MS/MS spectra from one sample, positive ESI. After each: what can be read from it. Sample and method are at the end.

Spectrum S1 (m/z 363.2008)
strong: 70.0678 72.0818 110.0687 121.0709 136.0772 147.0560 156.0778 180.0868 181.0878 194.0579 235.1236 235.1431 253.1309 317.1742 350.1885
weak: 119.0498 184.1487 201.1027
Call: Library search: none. Formula: undetermined. By mass alone: 72.0818 C4H10N+. RT = 6.4 min

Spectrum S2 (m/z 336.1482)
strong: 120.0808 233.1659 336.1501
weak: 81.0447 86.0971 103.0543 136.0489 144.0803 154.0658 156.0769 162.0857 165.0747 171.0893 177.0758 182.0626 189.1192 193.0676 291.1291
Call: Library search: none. Formula: undetermined. By mass alone: 120.0808 C8H10N+, 103.0543 C8H7+, 86.0971 C5H12N+, 81.0447 C4H5N2+. Often a marker: 120.0808 (phenylalanine immonium), 86.0971 (leucine or isoleucine immonium); isomers are possible. RT = 6.5 min

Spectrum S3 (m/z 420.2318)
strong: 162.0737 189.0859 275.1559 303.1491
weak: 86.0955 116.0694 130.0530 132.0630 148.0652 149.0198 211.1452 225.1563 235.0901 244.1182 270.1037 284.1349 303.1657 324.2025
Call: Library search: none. Formula: undetermined. By mass alone: 116.0694 C5H10NO2+, 86.0955 C5H12N+. Often a marker: 86.0955 (leucine or isoleucine immonium); isomers are possible. RT = 6.4 min

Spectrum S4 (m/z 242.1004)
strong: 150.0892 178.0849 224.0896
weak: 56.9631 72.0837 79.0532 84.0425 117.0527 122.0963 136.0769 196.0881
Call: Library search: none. Ranked ion formulas (unconfirmed): C9H17NNaO5+, score 0.12. Precursor loses H2O to 224.0896, CH2O2 + H2O to 178.0849. By mass alone: 122.0963 C8H12N+. RT = 6.4 min

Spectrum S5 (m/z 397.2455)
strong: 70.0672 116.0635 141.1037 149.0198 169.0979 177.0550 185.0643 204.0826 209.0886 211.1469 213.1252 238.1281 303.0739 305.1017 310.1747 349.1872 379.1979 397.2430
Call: Ion formula probably C19H33N4O5+. Another ion of the same compound would help confirm this. RT = 6.4 min.
Peaks: m/z 397.2430 C19H33N4O5+ (precursor) | m/z 349.1872 C17H25N4O4+ (loss of C2H8O) | m/z 310.1747 C15H24N3O4+ (loss of C4H9NO) | m/z 213.1252 C13H15N3+• | m/z 211.1469 C16H19+ | m/z 209.0886 C5H13N4O5+ | m/z 177.0550 C10H9O3+ | m/z 169.0979 C8H13N2O2+ | m/z 149.0198 C3H5N2O5+

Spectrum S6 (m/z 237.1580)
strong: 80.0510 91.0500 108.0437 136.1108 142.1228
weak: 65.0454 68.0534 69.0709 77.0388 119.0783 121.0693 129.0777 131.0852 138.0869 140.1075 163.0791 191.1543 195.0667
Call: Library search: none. Formula: undetermined. By mass alone: 131.0852 C10H11+, 77.0388 C6H5+, 69.0709 C5H9+. RT = 6.4 min

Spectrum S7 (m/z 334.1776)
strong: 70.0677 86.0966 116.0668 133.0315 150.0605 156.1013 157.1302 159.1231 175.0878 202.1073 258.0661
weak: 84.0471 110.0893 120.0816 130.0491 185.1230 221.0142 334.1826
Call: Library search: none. Formula: undetermined. By mass alone: 120.0816 C8H10N+, 86.0966 C5H12N+. Often a marker: 120.0816 (phenylalanine immonium), 86.0966 (leucine or isoleucine immonium); isomers are possible. RT = 6.5 min

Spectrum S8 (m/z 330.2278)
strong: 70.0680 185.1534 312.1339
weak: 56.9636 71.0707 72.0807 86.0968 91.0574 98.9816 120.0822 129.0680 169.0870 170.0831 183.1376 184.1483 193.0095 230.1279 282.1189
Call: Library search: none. Formula: undetermined. By mass alone: 86.0968 C5H12N+, 72.0807 C4H10N+. Often a marker: 86.0968 (leucine or isoleucine immonium); isomers are possible. RT = 6.4 min

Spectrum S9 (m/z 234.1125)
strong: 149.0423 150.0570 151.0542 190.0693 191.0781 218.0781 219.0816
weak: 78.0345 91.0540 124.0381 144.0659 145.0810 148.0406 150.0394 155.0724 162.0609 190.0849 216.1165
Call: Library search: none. Formula: undetermined. By mass alone: 91.0540 C7H7+, 78.0345 C5H4N+. RT = 6.4 min

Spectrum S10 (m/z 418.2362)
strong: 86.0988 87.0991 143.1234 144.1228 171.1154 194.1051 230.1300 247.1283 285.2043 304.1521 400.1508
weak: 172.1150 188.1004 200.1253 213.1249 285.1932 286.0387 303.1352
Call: Ion formula probably C18H33N4O7+. What was isolated is the M+1 isotope of that ion. RT = 6.4 min

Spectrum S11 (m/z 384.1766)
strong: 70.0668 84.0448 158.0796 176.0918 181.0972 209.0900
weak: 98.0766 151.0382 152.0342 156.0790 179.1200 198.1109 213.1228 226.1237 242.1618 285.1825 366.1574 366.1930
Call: Ion formula probably C17H26N3O7+. RT = 6.5 min.
Peaks: m/z 285.1825 C14H25N2O4+ (loss of C3HNO3) | m/z 226.1237 C15H16NO+ | m/z 213.1228 C10H17N2O3+ | m/z 181.0972 C9H13N2O2+ | m/z 176.0918 C7H14NO4+ | m/z 152.0342 C7H6NO3+ | m/z 151.0382 C8H7O3+ | m/z 84.0448 C4H6NO+
Chance of each structure for C17H25N3O7 [M+H]+: CCOC(=O)C(CCC(=O)O)NC(=O)C1CCCN1C(=O)C1CCC(=O)N1 (in silico) 10% | other 90%

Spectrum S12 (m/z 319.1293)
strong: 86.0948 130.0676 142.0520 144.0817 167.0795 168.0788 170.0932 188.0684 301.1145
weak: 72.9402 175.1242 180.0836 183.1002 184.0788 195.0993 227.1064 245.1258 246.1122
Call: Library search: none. Formula: undetermined. By mass alone: 144.0817 C10H10N+. RT = 6.3 min

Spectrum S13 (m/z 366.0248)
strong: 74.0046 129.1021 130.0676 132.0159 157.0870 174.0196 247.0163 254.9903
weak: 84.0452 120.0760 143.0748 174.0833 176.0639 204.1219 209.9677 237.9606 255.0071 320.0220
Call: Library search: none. Formula: undetermined. By mass alone: 84.0452 C4H6NO+. Often a marker: 84.0452 (glutamate or glutamine fragment); isomers are possible. RT = 6.3 min

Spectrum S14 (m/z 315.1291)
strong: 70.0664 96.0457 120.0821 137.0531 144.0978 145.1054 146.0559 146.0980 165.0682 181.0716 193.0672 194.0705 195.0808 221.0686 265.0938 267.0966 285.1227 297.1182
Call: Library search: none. Formula: undetermined. Precursor loses H2O to 297.1182. RT = 6.5 min

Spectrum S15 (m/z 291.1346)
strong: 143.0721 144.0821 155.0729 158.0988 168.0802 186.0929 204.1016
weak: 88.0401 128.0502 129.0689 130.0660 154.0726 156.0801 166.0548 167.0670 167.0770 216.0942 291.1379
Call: Ion C15H19N2O4+, likely [M+H]+ of C15H18N2O4; structure open. RT = 6.3 min.
Peaks: m/z 204.1016 C12H14NO2+ (loss of C3H5NO2) | m/z 168.0802 C12H10N+ | m/z 156.0801 C11H10N+ | m/z 155.0729 C11H9N+• | m/z 143.0721 C10H9N+• | m/z 130.0660 C9H8N+ | m/z 129.0689 C10H9+ | m/z 128.0502 C9H6N+ | m/z 88.0401 C3H6NO2+
Chance of each structure for C15H18N2O4 [M+H]+: 3-hydroxy-2-[4-(1H-indol-3-yl)butanoylamino]propanoic acid, O=C(CCCc1c[nH]c2ccccc12)NC(CO)C(=O)O (in silico) 8% | COC(=O)C1Cc2c([nH]c3ccccc23)C(C(O)CO)N1 (in silico) 3% | other 89%

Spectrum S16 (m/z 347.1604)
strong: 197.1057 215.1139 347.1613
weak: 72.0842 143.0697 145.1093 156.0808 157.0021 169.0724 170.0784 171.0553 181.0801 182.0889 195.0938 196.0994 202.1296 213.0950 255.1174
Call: Ion formula probably C18H23N2O5+. A better scan would help confirm this. RT = 6.4 min.
Peaks: m/z 347.1613 C18H23N2O5+ (precursor) | m/z 197.1057 C10H15NO3+• | m/z 196.0994 C13H12N2+• | m/z 171.0553 C10H7N2O+ | m/z 143.0697 C7H11O3+

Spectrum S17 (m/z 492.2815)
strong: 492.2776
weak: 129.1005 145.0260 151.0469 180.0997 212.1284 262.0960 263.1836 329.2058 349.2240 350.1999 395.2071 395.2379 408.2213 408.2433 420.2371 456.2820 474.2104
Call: Ion C22H39N5NaO6+, likely [M+Na]+ of C22H39N5O6; structure open. Another ion of the same compound would help confirm this. RT = 6.3 min.
Peaks: m/z 492.2776 C22H39N5NaO6+ (precursor) | m/z 212.1284 C11H18NO3+ | m/z 180.0997 C8H15NNaO2+ | m/z 145.0260 C7H6NaO2+

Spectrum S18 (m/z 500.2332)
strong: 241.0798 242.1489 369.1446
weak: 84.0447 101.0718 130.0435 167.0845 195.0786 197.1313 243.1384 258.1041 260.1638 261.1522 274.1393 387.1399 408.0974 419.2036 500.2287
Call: Ion formula probably C21H34N5O9+. RT = 6.4 min.
Peaks: m/z 419.2036 C18H31N2O9+ (loss of C3H3N3) | m/z 387.1399 C16H23N2O9+ | m/z 369.1446 C20H21N2O5+ | m/z 274.1393 C11H20N3O5+ | m/z 260.1638 C16H22NO2+ | m/z 243.1384 C16H19O2+ | m/z 242.1489 C11H20N3O3+ | m/z 197.1313 C15H17+ | m/z 167.0845 C13H11+ | m/z 101.0718 C4H9N2O+ | m/z 84.0447 C4H6NO+

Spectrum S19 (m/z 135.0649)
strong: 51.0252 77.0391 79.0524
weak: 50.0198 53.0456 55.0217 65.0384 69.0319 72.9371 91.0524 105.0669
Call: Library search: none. Formula: undetermined. RT = 6.4 min

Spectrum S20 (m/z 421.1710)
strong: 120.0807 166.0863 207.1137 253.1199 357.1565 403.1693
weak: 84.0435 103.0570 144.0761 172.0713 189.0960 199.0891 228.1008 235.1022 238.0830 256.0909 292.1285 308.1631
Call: Ion C19H25N4O7+, likely [M+H]+ of C19H24N4O7; structure open. RT = 6.4 min.
Peaks: m/z 357.1565 C18H21N4O4+ (loss of CH2O2 + H2O) | m/z 292.1285 C14H18N3O4+ | m/z 256.0909 C10H14N3O5+ | m/z 253.1199 C12H17N2O4+ | m/z 238.0830 C10H12N3O4+ | m/z 235.1022 C7H15N4O5+ | m/z 207.1137 C11H15N2O2+ | m/z 172.0713 C6H10N3O3+ | m/z 166.0863 C9H12NO2+ | m/z 144.0761 C5H10N3O2+ | m/z 120.0807 C8H10N+ | m/z 84.0435 C4H6NO+

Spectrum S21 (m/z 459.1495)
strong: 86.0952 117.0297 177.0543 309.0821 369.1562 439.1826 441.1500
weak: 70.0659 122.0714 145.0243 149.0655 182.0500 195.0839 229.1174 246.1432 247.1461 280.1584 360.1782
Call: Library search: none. Formula: undetermined. By mass alone: 86.0952 C5H12N+, 70.0659 C4H8N+. Often a marker: 86.0952 (leucine or isoleucine immonium); isomers are possible. RT = 6.3 min

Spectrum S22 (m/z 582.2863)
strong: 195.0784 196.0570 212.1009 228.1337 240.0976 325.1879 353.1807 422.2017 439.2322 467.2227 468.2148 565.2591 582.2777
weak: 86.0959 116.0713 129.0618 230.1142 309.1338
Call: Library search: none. Ranked ion formulas (unconfirmed): C28H44N3O8S+, score 0.09. Precursor loses NH3 to 565.2591. By mass alone: 116.0713 C5H10NO2+, 86.0959 C5H12N+. RT = 6.5 min

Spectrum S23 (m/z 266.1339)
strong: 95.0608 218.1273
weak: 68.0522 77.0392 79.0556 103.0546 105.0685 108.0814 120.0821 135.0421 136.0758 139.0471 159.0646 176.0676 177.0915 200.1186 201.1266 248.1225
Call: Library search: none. Ranked ion formulas (unconfirmed): C9H20N3O6+, score 0.22. By mass alone: 108.0814 C7H10N+, 103.0546 C8H7+, 95.0608 C5H7N2+, 77.0392 C6H5+. RT = 6.3 min

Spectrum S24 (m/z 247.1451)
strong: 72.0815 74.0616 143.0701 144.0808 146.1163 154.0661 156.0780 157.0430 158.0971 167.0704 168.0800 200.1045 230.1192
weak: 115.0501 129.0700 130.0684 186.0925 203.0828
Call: Ion formula probably C14H19N2O2+. RT = 6.4 min.
Peaks: m/z 230.1192 C14H16NO2+ (loss of NH3) | m/z 203.0828 C11H11N2O2+ (loss of C3H8) | m/z 186.0925 C12H12NO+ (loss of C2H7NO) | m/z 168.0800 C12H10N+ (loss of C2H9NO2) | m/z 158.0971 C11H12N+ (loss of C3H7NO2) | m/z 154.0661 C11H8N+ (loss of C3H11NO2) | m/z 144.0808 C10H10N+ | m/z 129.0700 C10H9+ | m/z 115.0501 C4H7N2O2+ | m/z 72.0815 C4H10N+

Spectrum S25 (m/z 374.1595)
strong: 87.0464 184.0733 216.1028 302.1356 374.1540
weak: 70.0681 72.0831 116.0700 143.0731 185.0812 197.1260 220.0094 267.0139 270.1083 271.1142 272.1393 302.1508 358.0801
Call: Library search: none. Formula: undetermined. By mass alone: 116.0700 C5H10NO2+. RT = 6.3 min

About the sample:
Source given for the study: vinegar
Mass spectrometer: Agilent 5977B,  TripleTOF5600
This injection: material: commercial vinegar
Study: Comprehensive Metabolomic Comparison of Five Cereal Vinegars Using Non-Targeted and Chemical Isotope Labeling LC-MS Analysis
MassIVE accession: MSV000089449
